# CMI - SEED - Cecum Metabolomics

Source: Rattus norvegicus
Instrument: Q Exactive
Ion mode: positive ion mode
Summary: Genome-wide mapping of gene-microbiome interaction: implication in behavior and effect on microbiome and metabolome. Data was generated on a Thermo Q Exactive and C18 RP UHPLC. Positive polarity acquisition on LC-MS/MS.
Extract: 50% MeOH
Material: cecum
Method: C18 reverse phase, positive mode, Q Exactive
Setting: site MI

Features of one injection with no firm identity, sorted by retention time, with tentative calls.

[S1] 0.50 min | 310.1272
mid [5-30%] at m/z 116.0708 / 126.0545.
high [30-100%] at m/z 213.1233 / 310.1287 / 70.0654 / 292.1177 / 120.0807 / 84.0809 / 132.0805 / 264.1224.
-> Tentative composition C15H20NO6+.
Peaks:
  m/z 310.1287 precursor
  m/z 292.1177 C15H18NO5+ (H2O lost)
  m/z 264.1224 C14H18NO4+ (CH2O2 lost)
  m/z 132.0805 C9H10N+
  m/z 126.0545 C6H8NO2+
  m/z 120.0807 C8H10N+
  m/z 116.0708 C5H10NO2+
  m/z 84.0809 C5H10N+
  m/z 70.0654 C4H8N+

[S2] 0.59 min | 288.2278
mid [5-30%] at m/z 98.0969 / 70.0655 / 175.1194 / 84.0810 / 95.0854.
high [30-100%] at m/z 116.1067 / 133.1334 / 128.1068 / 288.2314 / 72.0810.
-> Ranked ion formulas (unconfirmed): C14H30N3O3+ (score 0.76, explains 88%). If right, neutral C14H29N3O3, [M+H]+. Assuming C14H30N3O3+: peaks explained: 133.1334 C6H17N2O+, 128.1068 C7H14NO+, 116.1067 C6H14NO+, 98.0969 C6H12N+, 95.0854 C7H11+, 84.0810 C5H10N+, 72.0810 C4H10N+, 70.0655 C4H8N+. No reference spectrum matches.

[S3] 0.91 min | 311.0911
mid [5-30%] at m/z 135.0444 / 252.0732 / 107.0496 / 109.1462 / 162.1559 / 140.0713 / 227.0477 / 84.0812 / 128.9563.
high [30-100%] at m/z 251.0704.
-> Neutral losses: C2H4O2 to 251.0704. Small ions: 140.0713 C7H10NO2+, 107.0496 C7H7O+, 84.0812 C5H10N+. No formula scored well. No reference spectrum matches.

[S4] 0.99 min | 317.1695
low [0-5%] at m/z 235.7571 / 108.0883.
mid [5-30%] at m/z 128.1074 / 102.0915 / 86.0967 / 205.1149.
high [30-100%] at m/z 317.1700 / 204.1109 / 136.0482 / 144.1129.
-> Small ions: 144.1129 C6H14N3O+, 128.1074 C7H14NO+, 102.0915 C5H12NO+, 86.0967 C5H12N+. No formula scored well. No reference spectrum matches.

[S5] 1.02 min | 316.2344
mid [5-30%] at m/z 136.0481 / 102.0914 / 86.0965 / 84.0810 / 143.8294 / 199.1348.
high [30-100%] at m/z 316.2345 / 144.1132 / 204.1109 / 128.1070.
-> C14H30N5O3+; most likely C14H29N5O3 as [M+H]+. No structure assigned. Class: Carboxylic acids and derivatives.
Peaks:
  m/z 316.2345 precursor
  m/z 144.1132 C6H14N3O+
  m/z 128.1070 C7H14NO+
  m/z 102.0914 C5H12NO+
  m/z 86.0965 C5H12N+
  m/z 84.0810 C5H10N+

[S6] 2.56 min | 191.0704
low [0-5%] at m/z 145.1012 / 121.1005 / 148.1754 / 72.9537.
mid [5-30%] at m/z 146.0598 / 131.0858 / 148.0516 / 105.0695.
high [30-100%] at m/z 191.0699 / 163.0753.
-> Tentative composition C11H11O3+. Possibly formed in the source.
Peaks:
  m/z 191.0699 precursor
  m/z 163.0753 C10H11O2+ (CO lost)
  m/z 148.0516 C9H8O2+•
  m/z 105.0695 C8H9+ (C3H2O3 lost)

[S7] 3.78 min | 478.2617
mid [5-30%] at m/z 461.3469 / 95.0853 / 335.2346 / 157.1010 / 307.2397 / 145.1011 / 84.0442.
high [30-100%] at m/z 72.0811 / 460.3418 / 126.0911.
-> Composition C26H40NO5S+; not identified further. Class: Steroids and steroid derivatives. This scan alone may not settle the call.
Peaks:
  m/z 157.1010 C12H13+
  m/z 145.1011 C11H13+
  m/z 126.0911 C7H12NO+
  m/z 95.0853 C7H11+
  m/z 84.0442 C4H6NO+
  m/z 72.0811 C4H10N+

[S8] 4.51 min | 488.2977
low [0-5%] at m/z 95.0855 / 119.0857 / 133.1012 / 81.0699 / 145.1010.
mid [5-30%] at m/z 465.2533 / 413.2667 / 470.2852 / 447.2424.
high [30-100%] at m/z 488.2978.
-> Tentative composition C26H43NNaO6+.
Peaks:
  m/z 488.2978 precursor
  m/z 470.2852 C26H41NNaO5+ (H2O lost)
  m/z 413.2667 C24H38NaO4+ (C2H5NO2 lost)
  m/z 145.1010 C11H13+
  m/z 133.1012 C10H13+
  m/z 119.0857 C9H11+
  m/z 95.0855 C7H11+
  m/z 81.0699 C6H9+

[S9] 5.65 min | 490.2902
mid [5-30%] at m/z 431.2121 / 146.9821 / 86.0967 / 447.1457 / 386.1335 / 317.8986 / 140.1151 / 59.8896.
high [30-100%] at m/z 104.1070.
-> Probably LPC 14:0, C22H46NO7P, as [M+Na]+. Another ion of the same compound would help confirm this.
Peaks:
  m/z 146.9821 C2H5NaO4P+
  m/z 104.1070 C5H14NO+
  m/z 86.0967 C5H12N+
